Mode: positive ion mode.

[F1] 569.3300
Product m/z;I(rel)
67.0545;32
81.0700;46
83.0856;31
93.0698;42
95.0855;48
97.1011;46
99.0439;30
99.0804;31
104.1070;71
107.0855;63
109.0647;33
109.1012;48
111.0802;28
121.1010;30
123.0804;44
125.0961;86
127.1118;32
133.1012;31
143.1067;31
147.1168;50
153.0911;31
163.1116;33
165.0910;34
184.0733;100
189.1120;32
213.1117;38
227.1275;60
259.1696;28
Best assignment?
By mass alone: 147.1168 C11H15+, 133.1012 C10H13+, 109.1012 C8H13+, 107.0855 C8H11+, 104.1070 C5H14NO+, 97.1011 C7H13+, 95.0855 C7H11+, 93.0698 C7H9+, 83.0856 C6H11+, 81.0700 C6H9+, 67.0545 C5H7+. Observed at 235 s.

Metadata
Sample origin: Homo sapiens
Acquired on: Q Exactive
Material: oral cavity swab
Extract: ethanol-water (9:1)
Time: day 4
Method: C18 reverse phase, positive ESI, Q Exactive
